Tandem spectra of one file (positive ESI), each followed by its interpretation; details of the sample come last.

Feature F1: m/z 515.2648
mz = 72.079, relInt = 10, id = C4H10N+
mz = 85.050, relInt = 10
mz = 114.060, relInt = 9
mz = 124.073, relInt = 10
mz = 141.107, relInt = 19
mz = 155.079, relInt = 35
mz = 169.095, relInt = 9
mz = 186.124, relInt = 41, id = C8H16N3O2+
mz = 195.075, relInt = 11, id = C9H11N2O3+
mz = 205.081, relInt = 10, id = C11H13N2S+
mz = 214.125, relInt = 10
mz = 215.146, relInt = 17, id = C12H23OS+
mz = 250.116, relInt = 9, id = C12H16N3O3+
mz = 265.019, relInt = 10
mz = 284.134, relInt = 13
mz = 302.136, relInt = 100
mz = 303.136, relInt = 22
mz = 314.131, relInt = 10, id = C17H20N3OS+
Result: Tentative composition C27H39N4O4S+. A better scan would help confirm this. Estimated probability 0.65. Retention 103 s.
Possible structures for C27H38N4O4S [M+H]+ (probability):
  Cc1ncsc1-c1ccc(CNC(=O)C2CCCN2C(=O)C(NC(=O)OC(C)(C)C)C(C)(C)C)cc1 0.20
  not listed 0.80

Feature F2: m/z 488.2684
mz = 120.087, relInt = 12
mz = 129.071, relInt = 11, id = C10H9+
mz = 147.078, relInt = 26
mz = 181.098, relInt = 19, id = C9H13N2O2+
mz = 195.113, relInt = 13, id = C10H15N2O2+
mz = 217.134, relInt = 39, id = C13H17N2O+
mz = 218.140, relInt = 12
mz = 226.117, relInt = 15
mz = 227.108, relInt = 15, id = C15H15O2+
mz = 229.157, relInt = 74
mz = 244.130, relInt = 85, id = C10H18N3O4+
mz = 245.129, relInt = 27, id = C14H17N2O2+
mz = 246.077, relInt = 13
mz = 258.104, relInt = 22
mz = 259.093, relInt = 15, id = C10H15N2O6+
mz = 341.181, relInt = 100, id = C15H25N4O5+
mz = 342.190, relInt = 30
mz = 373.172, relInt = 15
Result: Tentative composition C21H38N5O8+. This spectrum alone may not be enough to confirm it. Estimated probability 0.58. Retention 113 s.

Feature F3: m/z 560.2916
mz = 70.068, relInt = 3
mz = 120.085, relInt = 7
mz = 141.105, relInt = 17
mz = 142.108, relInt = 2
mz = 148.060, relInt = 2
mz = 169.099, relInt = 29, id = C8H13N2O2+
mz = 170.103, relInt = 5
mz = 217.132, relInt = 8
mz = 227.110, relInt = 3
mz = 245.117, relInt = 100, id = C15H17O3+
mz = 246.119, relInt = 16
mz = 247.120, relInt = 2
mz = 263.143, relInt = 3
mz = 298.159, relInt = 3
mz = 316.170, relInt = 5, id = C10H26N3O8+
mz = 317.178, relInt = 2
mz = 330.195, relInt = 2
mz = 392.180, relInt = 10, id = C14H26N5O8+
Result: C24H42N5O10+; most likely C24H41N5O10 as [M+H]+. No structure assigned. Class: Polypeptides. A better scan would help confirm this. Estimated probability 0.84. Retention 138 s.
Possible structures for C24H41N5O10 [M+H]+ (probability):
  CCC(C)C(NC(=O)C(CCC(=O)O)NC(=O)C(N)C(C)O)C(=O)N1CCCC1C(=O)NC(C(=O)O)C(C)O (in silico) 0.10
  CC(C)CC(NC(=O)C(CCC(=O)O)NC(=O)C(N)C(C)O)C(=O)N1CCCC1C(=O)NC(C(=O)O)C(C)O (in silico) 0.06
  not listed 0.84

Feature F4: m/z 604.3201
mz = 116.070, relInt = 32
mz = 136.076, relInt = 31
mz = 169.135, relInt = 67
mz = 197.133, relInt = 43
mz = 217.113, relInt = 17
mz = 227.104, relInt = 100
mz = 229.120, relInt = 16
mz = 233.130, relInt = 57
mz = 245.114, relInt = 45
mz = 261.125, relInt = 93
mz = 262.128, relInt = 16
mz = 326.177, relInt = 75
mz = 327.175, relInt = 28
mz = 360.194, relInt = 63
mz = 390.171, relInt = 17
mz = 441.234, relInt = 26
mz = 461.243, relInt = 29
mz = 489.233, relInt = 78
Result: Tentative composition C29H43N6O8+. The selected precursor is its M+1 isotope peak. Estimated probability 0.58. Retention 139 s.

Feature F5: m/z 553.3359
mz = 98.062, relInt = 8
mz = 167.083, relInt = 7, id = C8H11N2O2+
mz = 184.111, relInt = 9, id = C13H14N+
mz = 211.147, relInt = 16, id = C16H19+
mz = 212.105, relInt = 45
mz = 213.107, relInt = 12
mz = 229.154, relInt = 100, id = C11H21N2O3+
mz = 230.122, relInt = 28, id = C8H16N5O3+
mz = 233.137, relInt = 9
mz = 244.130, relInt = 18, id = C10H18N3O4+
mz = 245.118, relInt = 7
mz = 308.162, relInt = 7, id = C15H22N3O4+
mz = 309.147, relInt = 15, id = C15H21N2O5+
mz = 325.192, relInt = 20
mz = 326.172, relInt = 7, id = C15H24N3O5+
mz = 343.202, relInt = 15
mz = 440.249, relInt = 11, id = C20H34N5O6+
mz = 553.330, relInt = 20, id = precursor
Result: C26H45N6O7+; most likely C26H44N6O7 as [M+H]+. No structure assigned. A better scan would help confirm this. Estimated probability 0.82. Retention 142 s.
Possible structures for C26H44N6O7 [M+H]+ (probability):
  CC(C)CC(N)C(=O)N1CCCC1C(=O)NC(C(=O)N1CCCC1C(=O)NC(CCC(N)=O)C(=O)O)C(C)C 0.30
  CCC(C)C(N)C(=O)N1CCCC1C(=O)NC(C(=O)N1CCCC1C(=O)NC(CCC(N)=O)C(=O)O)C(C)C (in silico) 0.05
  not listed 0.65

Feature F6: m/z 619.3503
mz = 104.051, relInt = 14, id = C7H6N+
mz = 120.078, relInt = 11
mz = 201.106, relInt = 18
mz = 217.135, relInt = 11, id = C13H17N2O+
mz = 226.153, relInt = 17
mz = 229.097, relInt = 30, id = C13H13N2O2+
mz = 244.165, relInt = 100, id = C11H22N3O3+
mz = 245.133, relInt = 12
mz = 261.122, relInt = 7
mz = 341.182, relInt = 12
mz = 358.157, relInt = 14, id = C15H24N3O7+
mz = 360.157, relInt = 7, id = C18H22N3O5+
mz = 376.171, relInt = 34
mz = 391.233, relInt = 20
mz = 392.234, relInt = 13
mz = 488.283, relInt = 16, id = C25H38N5O5+
mz = 601.296, relInt = 9
mz = 603.300, relInt = 6
Result: Tentative composition C30H47N6O8+. This spectrum alone may not be enough to confirm it. Estimated probability 0.62. Retention 144 s.

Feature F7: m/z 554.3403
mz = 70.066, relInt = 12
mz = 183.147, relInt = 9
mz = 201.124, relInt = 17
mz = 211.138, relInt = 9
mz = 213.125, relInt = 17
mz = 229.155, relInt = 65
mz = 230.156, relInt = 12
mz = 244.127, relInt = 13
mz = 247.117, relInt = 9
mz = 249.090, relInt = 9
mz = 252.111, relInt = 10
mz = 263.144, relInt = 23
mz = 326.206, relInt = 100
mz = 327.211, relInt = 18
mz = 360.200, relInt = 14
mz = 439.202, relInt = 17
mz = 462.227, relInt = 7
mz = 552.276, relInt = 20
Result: C26H45N6O7+; most likely C26H44N6O7 as [M+H]+. No structure assigned. The selected precursor is its M+1 isotope peak. Estimated probability 0.72. Retention 161 s.

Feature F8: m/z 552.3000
mz = 138.057, relInt = 10, id = C7H8NO2+
mz = 177.057, relInt = 11
mz = 183.153, relInt = 13
mz = 195.066, relInt = 8
mz = 197.137, relInt = 8
mz = 229.156, relInt = 36, id = C11H21N2O3+
mz = 240.167, relInt = 9, id = C7H22N5O4+
mz = 296.141, relInt = 9
mz = 326.210, relInt = 10
mz = 340.194, relInt = 9
mz = 342.142, relInt = 47, id = C13H20N5O6+
mz = 343.144, relInt = 13
mz = 360.135, relInt = 9
mz = 365.209, relInt = 9
mz = 413.210, relInt = 11, id = C23H29N2O5+
mz = 439.191, relInt = 100
mz = 440.185, relInt = 16
mz = 470.692, relInt = 10
Result: Tentative composition C26H42N5O8+. This spectrum alone may not be enough to confirm it. Estimated probability 0.67. Retention 173 s.

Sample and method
Sample origin: Pseudomonas aeruginosa
Mass spectrometer: microTOF LC
Preparation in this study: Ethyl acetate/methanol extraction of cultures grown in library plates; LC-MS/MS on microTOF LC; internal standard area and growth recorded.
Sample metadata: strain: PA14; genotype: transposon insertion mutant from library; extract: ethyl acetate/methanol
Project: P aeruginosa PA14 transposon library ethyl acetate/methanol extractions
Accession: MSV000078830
